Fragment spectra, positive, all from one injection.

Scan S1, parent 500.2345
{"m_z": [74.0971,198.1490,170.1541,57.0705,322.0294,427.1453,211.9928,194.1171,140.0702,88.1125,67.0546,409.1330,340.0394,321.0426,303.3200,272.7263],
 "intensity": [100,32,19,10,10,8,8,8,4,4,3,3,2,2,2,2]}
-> Fragments with one fitting formula: 170.1541 C10H20NO+, 74.0971 C4H12N+, 57.0705 C4H9+. Candidate ion formulas, none certain: C20H38NO13+ (score 0.38, explains 61%). RT 6.1 min.

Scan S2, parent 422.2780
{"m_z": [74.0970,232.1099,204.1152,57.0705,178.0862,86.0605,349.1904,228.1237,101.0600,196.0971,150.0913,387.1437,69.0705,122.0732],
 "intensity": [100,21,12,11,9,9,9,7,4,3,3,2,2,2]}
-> Fragments with one fitting formula: 86.0605 C4H8NO+, 74.0970 C4H12N+, 57.0705 C4H9+. RT 5.6 min.

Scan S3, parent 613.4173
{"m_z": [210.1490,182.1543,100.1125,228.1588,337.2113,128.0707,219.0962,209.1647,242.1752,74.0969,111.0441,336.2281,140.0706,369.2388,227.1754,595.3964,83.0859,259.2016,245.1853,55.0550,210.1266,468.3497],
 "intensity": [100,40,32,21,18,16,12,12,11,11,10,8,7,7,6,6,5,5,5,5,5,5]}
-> C31H57N4O8+; most likely C31H56N4O8 as [M+H]+. No structure assigned. Confidence 0.88. RT 5.5 min.
Assigned peaks: m/z 55.0550 C4H7+; m/z 74.0969 C4H12N+; m/z 83.0859 C6H11+; m/z 100.1125 C6H14N+; m/z 111.0441 C6H7O2+; m/z 128.0707 C6H10NO2+; m/z 140.0706 C7H10NO2+; m/z 182.1543 C11H20NO+; m/z 209.1647 C12H21N2O+; m/z 210.1490 C12H20NO2+; m/z 227.1754 C12H23N2O2+; m/z 242.1752 C13H24NO3+; m/z 259.2016 C13H27N2O3+; m/z 336.2281 C18H30N3O3+; m/z 369.2388 C19H33N2O5+; m/z 468.3497 C30H46NO3+

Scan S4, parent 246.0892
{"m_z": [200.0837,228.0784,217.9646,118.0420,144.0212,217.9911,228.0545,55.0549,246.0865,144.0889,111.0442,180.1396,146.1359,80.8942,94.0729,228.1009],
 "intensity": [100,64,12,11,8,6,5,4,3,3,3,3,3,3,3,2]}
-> Mass differences fit H2O to 228.0784, CH2O2 to 200.0837. Candidate ion formulas, none certain: C10H17NO4P+ (score 0.82, explains 61%); C11H17ClNO3+ (score 0.10, explains 39%). If right, neutral C10H16NO4P, [M+H]+. RT 6.0 min.

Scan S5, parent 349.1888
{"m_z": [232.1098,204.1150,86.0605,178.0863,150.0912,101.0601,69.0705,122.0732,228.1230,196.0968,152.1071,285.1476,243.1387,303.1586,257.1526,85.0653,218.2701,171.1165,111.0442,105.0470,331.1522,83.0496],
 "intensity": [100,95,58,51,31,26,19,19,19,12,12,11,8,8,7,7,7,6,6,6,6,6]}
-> Fragments with one fitting formula: 152.1071 C9H14NO+, 150.0912 C9H12NO+, 111.0442 C6H7O2+, 101.0601 C5H9O2+, 86.0605 C4H8NO+, 85.0653 C5H9O+, 83.0496 C5H7O+, 69.0705 C5H9+. RT 5.6 min.

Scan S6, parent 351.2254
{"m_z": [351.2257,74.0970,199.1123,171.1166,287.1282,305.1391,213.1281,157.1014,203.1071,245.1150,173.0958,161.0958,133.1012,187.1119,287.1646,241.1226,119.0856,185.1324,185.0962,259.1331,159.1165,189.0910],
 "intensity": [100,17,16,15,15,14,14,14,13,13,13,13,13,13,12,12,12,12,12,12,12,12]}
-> Ion formula probably C17H32N2NaO4+. Another ion of the same compound would help confirm this. Confidence 0.53. RT 5.5 min.
Assigned peaks: m/z 74.0970 C4H12N+; m/z 119.0856 C9H11+; m/z 133.1012 C10H13+; m/z 157.1014 C12H13+; m/z 159.1165 C12H15+; m/z 161.0958 C11H13O+; m/z 171.1166 C13H15+; m/z 173.0958 C12H13O+; m/z 185.0962 C13H13O+; m/z 185.1324 C14H17+; m/z 187.1119 C13H15O+; m/z 189.0910 C12H13O2+; m/z 199.1123 C14H15O+; m/z 213.1281 C15H17O+; m/z 351.2257 C17H32N2NaO4+ precursor

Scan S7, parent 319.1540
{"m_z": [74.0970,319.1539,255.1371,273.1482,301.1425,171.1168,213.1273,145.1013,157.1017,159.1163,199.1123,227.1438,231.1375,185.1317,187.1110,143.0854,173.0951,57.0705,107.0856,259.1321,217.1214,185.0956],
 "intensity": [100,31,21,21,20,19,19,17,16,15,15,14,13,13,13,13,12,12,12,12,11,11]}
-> C18H23O5+; most likely C18H22O5 as [M+H]+. No structure assigned. RT 5.5 min.

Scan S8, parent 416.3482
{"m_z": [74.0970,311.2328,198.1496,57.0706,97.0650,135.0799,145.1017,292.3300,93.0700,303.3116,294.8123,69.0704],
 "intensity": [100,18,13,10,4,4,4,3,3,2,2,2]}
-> Candidate ion formulas, none certain: C22H46N3O4+ (score 0.56, explains 65%). If right, neutral C22H45N3O4, [M+H]+. Assuming C22H46N3O4+: peaks explained: 198.1496 C11H20NO2+, 97.0650 C6H9O+, 74.0970 C4H12N+, 57.0706 C4H9+. RT 5.9 min.

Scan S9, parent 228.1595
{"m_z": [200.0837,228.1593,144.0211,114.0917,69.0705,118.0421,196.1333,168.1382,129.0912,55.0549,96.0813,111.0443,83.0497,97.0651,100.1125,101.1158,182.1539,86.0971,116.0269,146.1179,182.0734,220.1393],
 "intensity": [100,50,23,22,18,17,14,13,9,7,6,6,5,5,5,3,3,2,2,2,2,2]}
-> Composition C12H22NO3+; not identified further. This scan alone may not settle the call. RT 5.4 min.

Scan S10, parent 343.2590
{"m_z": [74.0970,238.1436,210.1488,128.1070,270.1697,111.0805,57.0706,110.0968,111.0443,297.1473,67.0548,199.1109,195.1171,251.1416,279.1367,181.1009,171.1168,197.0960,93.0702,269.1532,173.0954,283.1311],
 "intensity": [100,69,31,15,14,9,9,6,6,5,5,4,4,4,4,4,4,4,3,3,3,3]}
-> Ion formula probably C18H35N2O4+. Confidence 0.51. RT 5.2 min.
Assigned peaks: m/z 57.0706 C4H9+; m/z 67.0548 C5H7+; m/z 74.0970 C4H12N+; m/z 110.0968 C7H12N+; m/z 111.0443 C6H7O2+; m/z 111.0805 C7H11O+; m/z 128.1070 C7H14NO+; m/z 210.1488 C12H20NO2+

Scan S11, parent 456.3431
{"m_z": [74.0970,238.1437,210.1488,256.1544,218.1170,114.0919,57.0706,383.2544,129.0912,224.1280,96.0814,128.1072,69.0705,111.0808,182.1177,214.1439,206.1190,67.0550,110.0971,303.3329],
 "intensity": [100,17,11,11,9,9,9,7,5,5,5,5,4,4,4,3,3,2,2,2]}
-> Ion formula probably C24H46N3O5+. Confidence 0.54. RT 5.8 min.
Assigned peaks: m/z 57.0706 C4H9+; m/z 69.0705 C5H9+; m/z 74.0970 C4H12N+; m/z 96.0814 C6H10N+; m/z 111.0808 C7H11O+; m/z 114.0919 C6H12NO+; m/z 128.1072 C7H14NO+; m/z 129.0912 C7H13O2+; m/z 182.1177 C10H16NO2+; m/z 210.1488 C12H20NO2+; m/z 224.1280 C12H18NO3+; m/z 238.1437 C13H20NO3+; m/z 256.1544 C13H22NO4+; m/z 383.2544 C20H35N2O5+

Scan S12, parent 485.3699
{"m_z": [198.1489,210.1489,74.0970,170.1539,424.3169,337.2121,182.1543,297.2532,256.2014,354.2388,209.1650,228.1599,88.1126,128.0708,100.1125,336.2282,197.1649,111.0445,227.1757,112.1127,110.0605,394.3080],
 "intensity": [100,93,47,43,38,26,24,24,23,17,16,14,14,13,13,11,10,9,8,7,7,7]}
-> Fragments with one fitting formula: 170.1539 C10H20NO+, 128.0708 C6H10NO2+, 112.1127 C7H14N+, 111.0445 C6H7O2+, 110.0605 C6H8NO+, 100.1125 C6H14N+, 88.1126 C5H14N+, 74.0970 C4H12N+. Candidate ion formulas, none certain: C25H49N4O5+ (score 0.35, explains 81%). RT 5.6 min.

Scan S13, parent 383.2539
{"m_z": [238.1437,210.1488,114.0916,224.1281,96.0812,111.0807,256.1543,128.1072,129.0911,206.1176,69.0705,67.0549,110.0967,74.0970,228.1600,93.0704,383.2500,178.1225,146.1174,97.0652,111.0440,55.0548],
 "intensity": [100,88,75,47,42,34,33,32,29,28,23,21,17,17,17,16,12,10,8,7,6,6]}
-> Ion formula probably C20H35N2O5+. Confidence 0.52. RT 5.7 min.
Assigned peaks: m/z 55.0548 C4H7+; m/z 67.0549 C5H7+; m/z 69.0705 C5H9+; m/z 74.0970 C4H12N+; m/z 93.0704 C7H9+; m/z 96.0812 C6H10N+; m/z 97.0652 C6H9O+; m/z 110.0967 C7H12N+; m/z 111.0440 C6H7O2+; m/z 111.0807 C7H11O+; m/z 114.0916 C6H12NO+; m/z 128.1072 C7H14NO+; m/z 129.0911 C7H13O2+; m/z 146.1174 C7H16NO2+; m/z 178.1225 C11H16NO+; m/z 206.1176 C12H16NO2+; m/z 210.1488 C12H20NO2+; m/z 224.1281 C12H18NO3+; m/z 228.1600 C12H22NO3+; m/z 238.1437 C13H20NO3+; m/z 256.1543 C13H22NO4+

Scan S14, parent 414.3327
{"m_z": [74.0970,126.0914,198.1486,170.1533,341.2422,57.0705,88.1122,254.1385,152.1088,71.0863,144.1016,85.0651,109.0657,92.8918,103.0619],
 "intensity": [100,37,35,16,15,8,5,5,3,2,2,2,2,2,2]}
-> Fragments with one fitting formula: 126.0914 C7H12NO+, 88.1122 C5H14N+, 74.0970 C4H12N+, 57.0705 C4H9+. RT 6.1 min.

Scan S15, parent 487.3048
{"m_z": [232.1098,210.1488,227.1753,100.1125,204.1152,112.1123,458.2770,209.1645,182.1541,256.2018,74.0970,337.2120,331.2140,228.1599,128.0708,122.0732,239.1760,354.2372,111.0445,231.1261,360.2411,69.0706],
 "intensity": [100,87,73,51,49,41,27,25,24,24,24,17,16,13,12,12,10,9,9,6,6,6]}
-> Fragments with one fitting formula: 128.0708 C6H10NO2+, 112.1123 C7H14N+, 111.0445 C6H7O2+, 100.1125 C6H14N+, 74.0970 C4H12N+. RT 5.6 min.

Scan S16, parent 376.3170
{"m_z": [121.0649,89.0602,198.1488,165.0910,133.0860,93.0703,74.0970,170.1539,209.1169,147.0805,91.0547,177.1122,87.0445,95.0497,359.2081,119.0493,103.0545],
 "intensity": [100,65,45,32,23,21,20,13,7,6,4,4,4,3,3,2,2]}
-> Candidate ion formulas, none certain: C19H42N3O4+ (score 0.54, explains 92%). Assuming C19H42N3O4+: peaks explained: 198.1488 C11H20NO2+, 170.1539 C10H20NO+, 165.0910 C10H13O2+, 147.0805 C10H11O+, 121.0649 C8H9O+, 93.0703 C7H9+, 91.0547 C7H7+, 74.0970 C4H12N+. RT 5.8 min.

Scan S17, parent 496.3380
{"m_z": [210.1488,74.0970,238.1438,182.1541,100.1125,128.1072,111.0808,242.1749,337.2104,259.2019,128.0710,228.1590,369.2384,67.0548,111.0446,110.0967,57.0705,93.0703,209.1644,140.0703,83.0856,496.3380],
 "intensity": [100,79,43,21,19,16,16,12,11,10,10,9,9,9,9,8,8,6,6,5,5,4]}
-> Ion formula probably C26H46N3O6+. Another ion of the same compound would help confirm this. Confidence 0.72. RT 5.9 min.
Assigned peaks: m/z 57.0705 C4H9+; m/z 67.0548 C5H7+; m/z 74.0970 C4H12N+; m/z 83.0856 C6H11+; m/z 93.0703 C7H9+; m/z 100.1125 C6H14N+; m/z 110.0967 C7H12N+; m/z 111.0446 C6H7O2+; m/z 111.0808 C7H11O+; m/z 128.0710 C6H10NO2+; m/z 128.1072 C7H14NO+; m/z 140.0703 C7H10NO2+; m/z 182.1541 C11H20NO+; m/z 210.1488 C12H20NO2+; m/z 238.1438 C13H20NO3+; m/z 242.1749 C13H24NO3+; m/z 259.2019 C13H27N2O3+; m/z 369.2384 C19H33N2O5+; m/z 496.3380 C26H46N3O6+ precursor

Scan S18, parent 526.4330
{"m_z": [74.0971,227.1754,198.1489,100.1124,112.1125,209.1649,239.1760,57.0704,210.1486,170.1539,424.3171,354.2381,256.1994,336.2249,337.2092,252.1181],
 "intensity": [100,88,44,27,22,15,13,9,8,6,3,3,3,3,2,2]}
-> Fragments with one fitting formula: 170.1539 C10H20NO+, 112.1125 C7H14N+, 100.1124 C6H14N+, 74.0971 C4H12N+, 57.0704 C4H9+. RT 5.6 min.

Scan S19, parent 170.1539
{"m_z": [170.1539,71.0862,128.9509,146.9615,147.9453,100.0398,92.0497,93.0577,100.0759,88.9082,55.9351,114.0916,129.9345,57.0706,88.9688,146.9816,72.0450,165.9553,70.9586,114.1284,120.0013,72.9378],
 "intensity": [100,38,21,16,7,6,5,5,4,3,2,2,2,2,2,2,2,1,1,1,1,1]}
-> Composition C10H20NO+; not identified further. Possibly formed in the source. RT 5.8 min.

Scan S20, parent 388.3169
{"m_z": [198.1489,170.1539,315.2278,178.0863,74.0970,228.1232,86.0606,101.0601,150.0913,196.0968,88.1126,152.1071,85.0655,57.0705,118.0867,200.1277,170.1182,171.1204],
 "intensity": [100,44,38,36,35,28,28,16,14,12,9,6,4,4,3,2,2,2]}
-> Ion formula probably C20H42N3O4+. Another ion of the same compound would help confirm this. Confidence 0.89. RT 5.6 min.
Assigned peaks: m/z 74.0970 C4H12N+; m/z 86.0606 C4H8NO+; m/z 88.1126 C5H14N+; m/z 101.0601 C5H9O2+; m/z 150.0913 C9H12NO+; m/z 152.1071 C9H14NO+; m/z 170.1539 C10H20NO+; m/z 178.0863 C10H12NO2+; m/z 196.0968 C10H14NO3+; m/z 198.1489 C11H20NO2+; m/z 315.2278 C16H31N2O4+

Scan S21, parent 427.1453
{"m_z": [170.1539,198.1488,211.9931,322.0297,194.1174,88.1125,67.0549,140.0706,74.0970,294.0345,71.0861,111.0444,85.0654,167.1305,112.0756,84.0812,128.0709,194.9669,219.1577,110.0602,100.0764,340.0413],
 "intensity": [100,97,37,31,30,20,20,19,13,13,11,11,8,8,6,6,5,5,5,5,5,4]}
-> Fragments with one fitting formula: 170.1539 C10H20NO+, 140.0706 C7H10NO2+, 128.0709 C6H10NO2+, 112.0756 C6H10NO+, 111.0444 C6H7O2+, 88.1125 C5H14N+, 85.0654 C5H9O+, 84.0812 C5H10N+, 74.0970 C4H12N+, 71.0861 C5H11+, 67.0549 C5H7+. RT 6.1 min.

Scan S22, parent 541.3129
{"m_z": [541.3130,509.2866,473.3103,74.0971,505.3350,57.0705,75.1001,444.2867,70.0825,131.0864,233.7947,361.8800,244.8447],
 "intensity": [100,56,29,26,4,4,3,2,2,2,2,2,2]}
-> Fragments with one fitting formula: 74.0971 C4H12N+, 57.0705 C4H9+. RT 5.6 min.

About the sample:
Source given for the study: environmental samples
Mass spectrometer: Q Exactive
Material: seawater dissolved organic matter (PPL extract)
Setting: shipboard incubation experiment
Method: LC-MS/MS positive mode, Q Exactive
Data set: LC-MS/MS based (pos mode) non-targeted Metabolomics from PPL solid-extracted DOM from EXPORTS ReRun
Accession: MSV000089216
